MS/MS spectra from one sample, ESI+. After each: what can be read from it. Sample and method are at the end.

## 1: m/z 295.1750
295.1731  230 "C14H23N4O3+ precursor"
278.1460  98 "C14H20N3O3+ loss of NH3"
255.1382  179
253.1502  64
236.1261  689 "C13H18NO3+ loss of CH5N3"
235.1408  96 "C13H19N2O2+ loss of CH4N2O"
210.1115  257 "C11H16NO3+ loss of C3H7N3"
194.1170  115 "C11H16NO2+"
194.0793  60 "C10H12NO3+"
192.0998  639 "C11H14NO2+"
175.0394  91
165.0531  999 "C9H9O3+"
164.0676  242 "C7H8N4O+•"
137.0585  501 "C8H9O2+"
130.0831  110
126.0538  462 "C6H8NO2+"
123.0430  147 "C7H7O2+"
114.1017  110 "C5H12N3+"
97.0742  65 "C5H9N2+"
86.0935  58
84.0789  244 "C5H10N+"
72.0803  82 "C4H10N+"
-> Ion C14H23N4O3+, likely [M+H]+ of C14H22N4O3; structure open. Estimated probability 0.79. RT 0.7 min.
Candidates for C14H22N4O3 [M+H]+, with the chance of each: N=C(N)NCCCCNC(=O)CCc1cc(O)cc(O)c1 (in silico), p=0.17 | none of these, p=0.83

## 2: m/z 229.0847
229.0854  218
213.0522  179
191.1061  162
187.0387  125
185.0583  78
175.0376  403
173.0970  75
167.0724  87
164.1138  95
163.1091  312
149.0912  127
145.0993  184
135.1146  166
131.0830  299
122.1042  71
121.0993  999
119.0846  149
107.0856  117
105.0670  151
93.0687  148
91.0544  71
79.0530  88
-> Tentative composition C14H13O3+. A better scan would help confirm this. Some main peaks are unassigned, so the spectrum may be mixed. RT 3.1 min.

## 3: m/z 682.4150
496.3132  138 "C29H42N3O4+"
397.2383  133
388.1979  93 "C12H30N5O9+"
387.2000  132
379.2285  71
301.1161  58
296.1235  238
287.1377  59 "C16H19N2O3+"
284.1650  70 "C7H22N7O5+"
277.1522  89 "C15H21N2O3+"
275.1188  165
274.1183  999
249.1581  103 "C14H21N2O2+"
247.1245  109
246.1230  380
213.1236  95
187.0874  152
185.0874  62
169.0947  56 "C8H13N2O2+"
136.0740  252 "C8H10NO+"
132.0801  112 "C9H10N+"
86.0974  60
-> Ion C32H56N7O9+, likely [M+H]+ of C32H55N7O9; structure open. A better scan would help confirm this. Estimated probability 0.84. RT 3.3 min.

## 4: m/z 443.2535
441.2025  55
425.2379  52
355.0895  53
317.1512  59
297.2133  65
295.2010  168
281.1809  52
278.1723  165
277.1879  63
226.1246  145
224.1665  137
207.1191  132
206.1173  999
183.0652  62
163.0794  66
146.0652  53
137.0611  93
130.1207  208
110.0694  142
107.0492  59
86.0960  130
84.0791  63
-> Small ions: 107.0492 C7H7O+, 86.0960 C5H12N+, 84.0791 C5H10N+. RT 3.6 min.

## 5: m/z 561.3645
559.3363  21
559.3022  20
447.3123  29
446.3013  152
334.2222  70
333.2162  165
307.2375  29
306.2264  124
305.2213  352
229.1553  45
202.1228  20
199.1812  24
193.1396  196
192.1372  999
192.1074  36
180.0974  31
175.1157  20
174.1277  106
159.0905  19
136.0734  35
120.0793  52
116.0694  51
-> Small ions: 120.0793 C8H10N+, 116.0694 C5H10NO2+. RT 4.0 min.

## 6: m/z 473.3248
449.2469  42
448.2430  105
447.2428  98
433.2812  50
432.2786  261
431.2761  999 "C26H39O5+ loss of C3H6"
430.2327  107
429.2328  90
417.2363  44
357.2710  41
355.2626  87 "C24H35O2+"
187.1490  40
185.1303  57 "C14H17+"
175.1468  42 "C13H19+"
173.1312  45 "C13H17+"
163.1455  42 "C12H19+"
161.1317  64 "C12H17+"
159.1151  70 "C12H15+"
149.1309  49 "C11H17+"
145.0985  72 "C11H13+"
135.1147  57 "C10H15+"
133.1004  68 "C10H13+"
-> Ion C29H45O5+, likely [M+H]+ of C29H44O5; structure open. A better scan would help confirm this. Estimated probability 0.70. RT 4.9 min.

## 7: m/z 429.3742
312.2954  55
311.2940  347 "C20H39O2+"
205.1233  113
179.1051  38
166.0909  57
165.0903  999 "C10H13O2+"
163.0749  67 "C10H11O2+"
149.0945  43 "C10H13O+"
135.1149  47 "C10H15+"
121.0998  38
109.0979  104
-> Ion C29H49O2+, likely [M+H]+ of C29H48O2; structure open. A better scan would help confirm this. Estimated probability 0.70. RT 7.3 min.
Candidates for C29H48O2 [M+H]+, with the chance of each: Cc1c(C)c2c(c(C)c1O)CCC(C)(C=CCC(C)CCCC(C)CCCC(C)C)O2, p=0.15 | Cc1c(C)c2c(c(C)c1O)CCC(C)(CCCC(C)CCCC(C)CCC1CC1C)O2, p=0.04 | C=C(C)C(CCC(C)CCCC(C)C)CCC1(C)CCc2c(C)c(O)c(C)c(C)c2O1, p=0.04 | CCCCCCCCCCCCCC=CCC1(C)CCc2c(C)c(O)c(C)c(C)c2O1, p=0.03 | none of these, p=0.74

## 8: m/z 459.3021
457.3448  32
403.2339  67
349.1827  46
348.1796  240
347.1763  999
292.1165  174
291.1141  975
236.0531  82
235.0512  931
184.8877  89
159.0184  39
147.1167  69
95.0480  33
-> Ion C28H44O3P+, likely [M+H]+ of C28H43O3P; structure open. RT 9.1 min.

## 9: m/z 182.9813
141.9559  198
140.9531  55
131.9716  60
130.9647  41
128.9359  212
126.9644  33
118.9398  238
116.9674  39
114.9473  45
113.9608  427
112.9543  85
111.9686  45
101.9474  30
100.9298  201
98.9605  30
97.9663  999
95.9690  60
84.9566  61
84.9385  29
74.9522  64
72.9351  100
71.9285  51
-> Likely inorganic or metal-containing ion. Estimated probability 0.80. RT 12.5 min.

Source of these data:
Organism or sample type: Mus musculus
Instrument: maXis
This injection: material: feces; sex: female; health: healthy; time: day 15; extract: 50% methanol; method: C18 reverse phase, positive ESI, Bruker maXis Impact; treatment: Salmonella infection
Dataset: SEED - Mouse Fecal Samples
MassIVE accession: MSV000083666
